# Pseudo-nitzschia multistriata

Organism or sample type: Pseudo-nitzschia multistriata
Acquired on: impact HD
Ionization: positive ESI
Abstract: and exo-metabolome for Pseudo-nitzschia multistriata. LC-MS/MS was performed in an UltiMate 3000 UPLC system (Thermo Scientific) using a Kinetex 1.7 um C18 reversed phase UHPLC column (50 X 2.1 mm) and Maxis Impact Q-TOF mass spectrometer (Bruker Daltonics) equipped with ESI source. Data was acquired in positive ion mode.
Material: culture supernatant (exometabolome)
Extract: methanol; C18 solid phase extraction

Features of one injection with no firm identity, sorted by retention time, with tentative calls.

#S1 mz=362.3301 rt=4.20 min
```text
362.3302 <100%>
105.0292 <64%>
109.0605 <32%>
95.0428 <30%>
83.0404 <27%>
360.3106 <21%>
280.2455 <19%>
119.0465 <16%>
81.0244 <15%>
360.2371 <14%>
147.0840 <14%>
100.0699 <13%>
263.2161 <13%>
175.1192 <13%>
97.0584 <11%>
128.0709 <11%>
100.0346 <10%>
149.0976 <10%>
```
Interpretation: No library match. Formula: undetermined. By mass alone: 128.0709 C6H10NO2+.

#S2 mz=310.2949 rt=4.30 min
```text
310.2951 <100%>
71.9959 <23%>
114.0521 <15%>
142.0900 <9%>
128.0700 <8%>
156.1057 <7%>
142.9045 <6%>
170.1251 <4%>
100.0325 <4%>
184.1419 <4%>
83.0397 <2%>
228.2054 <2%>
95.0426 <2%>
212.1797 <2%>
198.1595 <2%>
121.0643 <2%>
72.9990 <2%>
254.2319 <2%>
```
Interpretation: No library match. Formula: undetermined.

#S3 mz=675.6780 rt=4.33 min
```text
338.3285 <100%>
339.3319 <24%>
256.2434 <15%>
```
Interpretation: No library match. Ranked ion formulas (unconfirmed): C44H87N2O2+ 0.53. Top candidate: [M+H]+ of C44H86N2O2.

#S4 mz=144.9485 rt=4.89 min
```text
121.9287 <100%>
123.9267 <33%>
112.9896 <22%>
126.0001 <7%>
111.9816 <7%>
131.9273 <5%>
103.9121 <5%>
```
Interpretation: Reads as inorganic or metal-containing ion.

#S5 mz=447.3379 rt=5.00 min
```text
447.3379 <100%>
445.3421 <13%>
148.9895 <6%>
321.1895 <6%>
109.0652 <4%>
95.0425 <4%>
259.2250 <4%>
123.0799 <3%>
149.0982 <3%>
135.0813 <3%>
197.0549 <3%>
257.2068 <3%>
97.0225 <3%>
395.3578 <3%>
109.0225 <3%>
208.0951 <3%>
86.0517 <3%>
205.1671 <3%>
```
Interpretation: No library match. Formula: undetermined. By mass alone: 109.0652 C7H9O+.

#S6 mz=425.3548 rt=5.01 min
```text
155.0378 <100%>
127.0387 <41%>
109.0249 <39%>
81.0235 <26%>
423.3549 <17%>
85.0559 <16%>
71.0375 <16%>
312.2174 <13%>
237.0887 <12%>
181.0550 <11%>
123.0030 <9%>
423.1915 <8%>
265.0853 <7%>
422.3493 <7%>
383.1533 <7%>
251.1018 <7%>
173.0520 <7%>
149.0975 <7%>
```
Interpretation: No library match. Formula: undetermined. By mass alone: 127.0387 C6H7O3+.

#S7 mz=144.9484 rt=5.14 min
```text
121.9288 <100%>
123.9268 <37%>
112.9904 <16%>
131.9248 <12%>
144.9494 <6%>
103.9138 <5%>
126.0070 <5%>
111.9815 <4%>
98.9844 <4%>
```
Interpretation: Reads as inorganic or metal-containing ion.

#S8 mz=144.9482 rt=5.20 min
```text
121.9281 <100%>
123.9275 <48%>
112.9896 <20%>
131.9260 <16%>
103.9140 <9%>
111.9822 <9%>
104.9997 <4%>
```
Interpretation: Reads as inorganic or metal-containing ion.

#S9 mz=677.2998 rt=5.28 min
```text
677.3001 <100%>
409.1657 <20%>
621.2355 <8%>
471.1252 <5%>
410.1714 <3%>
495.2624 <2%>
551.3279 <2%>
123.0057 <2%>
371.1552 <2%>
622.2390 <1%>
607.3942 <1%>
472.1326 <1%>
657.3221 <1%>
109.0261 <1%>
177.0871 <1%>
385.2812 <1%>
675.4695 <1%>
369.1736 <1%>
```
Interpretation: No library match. Formula: undetermined. Losses from the precursor: C4H8 to 621.2355.

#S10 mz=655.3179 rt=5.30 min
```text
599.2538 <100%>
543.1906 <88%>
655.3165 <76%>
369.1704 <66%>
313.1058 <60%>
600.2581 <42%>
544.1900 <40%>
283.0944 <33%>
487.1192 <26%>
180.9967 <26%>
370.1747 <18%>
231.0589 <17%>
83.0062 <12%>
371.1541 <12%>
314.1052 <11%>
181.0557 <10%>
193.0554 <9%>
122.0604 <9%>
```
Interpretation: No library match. Formula: undetermined. Losses from the precursor: C4H8 to 599.2538. By mass alone: 122.0604 C7H8NO+.

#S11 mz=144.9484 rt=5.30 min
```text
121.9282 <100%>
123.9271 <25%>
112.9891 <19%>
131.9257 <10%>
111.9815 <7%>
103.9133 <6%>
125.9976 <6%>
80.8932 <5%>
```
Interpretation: Reads as inorganic or metal-containing ion.

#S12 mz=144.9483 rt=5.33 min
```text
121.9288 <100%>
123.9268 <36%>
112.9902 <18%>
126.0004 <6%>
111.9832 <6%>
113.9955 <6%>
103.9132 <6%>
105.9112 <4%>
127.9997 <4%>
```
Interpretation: Reads as inorganic or metal-containing ion.

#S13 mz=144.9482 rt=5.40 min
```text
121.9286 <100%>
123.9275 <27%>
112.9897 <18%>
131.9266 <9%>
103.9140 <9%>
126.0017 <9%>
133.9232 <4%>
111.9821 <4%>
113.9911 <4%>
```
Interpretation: Reads as inorganic or metal-containing ion.

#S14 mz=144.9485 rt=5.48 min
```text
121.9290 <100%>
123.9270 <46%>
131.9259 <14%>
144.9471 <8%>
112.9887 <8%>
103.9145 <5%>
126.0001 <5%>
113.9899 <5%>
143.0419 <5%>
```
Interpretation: Reads as inorganic or metal-containing ion.

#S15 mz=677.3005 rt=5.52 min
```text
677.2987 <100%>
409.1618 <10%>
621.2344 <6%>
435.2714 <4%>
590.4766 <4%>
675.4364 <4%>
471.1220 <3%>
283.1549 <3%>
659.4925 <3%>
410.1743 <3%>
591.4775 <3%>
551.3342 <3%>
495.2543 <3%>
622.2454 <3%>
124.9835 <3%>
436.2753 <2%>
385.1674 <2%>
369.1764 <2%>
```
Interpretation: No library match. Formula: undetermined.

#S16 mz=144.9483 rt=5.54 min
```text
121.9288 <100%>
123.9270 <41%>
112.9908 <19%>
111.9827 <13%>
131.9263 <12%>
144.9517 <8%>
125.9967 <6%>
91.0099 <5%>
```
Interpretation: Reads as inorganic or metal-containing ion.

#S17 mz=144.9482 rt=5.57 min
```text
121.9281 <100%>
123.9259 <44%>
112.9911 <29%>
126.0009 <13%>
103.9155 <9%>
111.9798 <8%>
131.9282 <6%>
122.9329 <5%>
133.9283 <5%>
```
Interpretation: Reads as inorganic or metal-containing ion.

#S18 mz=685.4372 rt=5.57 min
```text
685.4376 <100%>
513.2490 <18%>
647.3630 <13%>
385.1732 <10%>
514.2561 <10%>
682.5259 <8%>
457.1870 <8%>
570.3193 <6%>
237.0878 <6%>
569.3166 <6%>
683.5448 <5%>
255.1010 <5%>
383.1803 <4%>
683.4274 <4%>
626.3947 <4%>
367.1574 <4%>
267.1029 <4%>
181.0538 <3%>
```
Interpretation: Composition C42H63NaO4P+; not identified further. Another ion of the same compound would help confirm this.

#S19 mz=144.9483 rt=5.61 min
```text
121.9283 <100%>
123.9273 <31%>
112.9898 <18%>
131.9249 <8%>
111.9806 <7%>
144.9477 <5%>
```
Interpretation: Reads as inorganic or metal-containing ion.

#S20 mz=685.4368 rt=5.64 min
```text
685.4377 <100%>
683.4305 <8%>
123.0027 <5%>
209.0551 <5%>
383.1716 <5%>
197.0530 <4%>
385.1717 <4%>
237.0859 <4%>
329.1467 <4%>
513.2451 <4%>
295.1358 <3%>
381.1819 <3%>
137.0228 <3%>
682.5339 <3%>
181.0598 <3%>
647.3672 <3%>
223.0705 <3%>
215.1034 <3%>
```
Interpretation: Best ion formula, uncertain: C42H63NaO4P+. Another ion of the same compound would help confirm this.

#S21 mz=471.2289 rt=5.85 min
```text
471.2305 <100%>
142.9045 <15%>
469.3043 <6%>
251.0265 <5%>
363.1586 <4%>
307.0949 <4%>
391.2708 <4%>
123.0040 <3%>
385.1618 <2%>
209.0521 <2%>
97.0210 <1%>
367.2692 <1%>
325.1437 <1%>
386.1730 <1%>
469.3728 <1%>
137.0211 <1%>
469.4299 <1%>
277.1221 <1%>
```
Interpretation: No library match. Formula: undetermined. Losses from the precursor: SO3 to 391.2708.

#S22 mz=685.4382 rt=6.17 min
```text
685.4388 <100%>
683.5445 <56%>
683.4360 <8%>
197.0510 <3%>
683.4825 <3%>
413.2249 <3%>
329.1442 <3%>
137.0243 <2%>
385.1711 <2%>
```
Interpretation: Composition C42H63NaO4P+; not identified further. Another ion of the same compound would help confirm this.

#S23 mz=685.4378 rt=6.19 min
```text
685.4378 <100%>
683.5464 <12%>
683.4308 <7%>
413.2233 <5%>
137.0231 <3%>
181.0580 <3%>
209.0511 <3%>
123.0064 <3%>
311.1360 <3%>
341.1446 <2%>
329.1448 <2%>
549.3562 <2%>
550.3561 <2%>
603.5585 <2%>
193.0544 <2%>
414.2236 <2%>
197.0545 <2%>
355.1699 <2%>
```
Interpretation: Composition C42H63NaO4P+; not identified further. Another ion of the same compound would help confirm this.

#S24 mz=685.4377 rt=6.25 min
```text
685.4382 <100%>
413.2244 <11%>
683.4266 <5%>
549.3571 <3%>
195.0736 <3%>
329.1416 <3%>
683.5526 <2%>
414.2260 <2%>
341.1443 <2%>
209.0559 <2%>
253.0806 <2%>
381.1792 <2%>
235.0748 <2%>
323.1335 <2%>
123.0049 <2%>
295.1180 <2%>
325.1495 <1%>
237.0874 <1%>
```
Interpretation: Best ion formula, uncertain: C42H63NaO4P+. Another ion of the same compound would help confirm this.

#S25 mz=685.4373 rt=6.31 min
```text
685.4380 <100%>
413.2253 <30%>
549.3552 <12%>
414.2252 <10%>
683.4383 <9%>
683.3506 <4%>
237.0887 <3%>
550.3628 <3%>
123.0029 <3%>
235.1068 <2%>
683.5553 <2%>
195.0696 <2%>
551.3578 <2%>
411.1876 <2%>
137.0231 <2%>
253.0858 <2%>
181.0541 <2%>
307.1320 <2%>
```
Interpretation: Best ion formula, uncertain: C42H63NaO4P+. Another ion of the same compound would help confirm this.
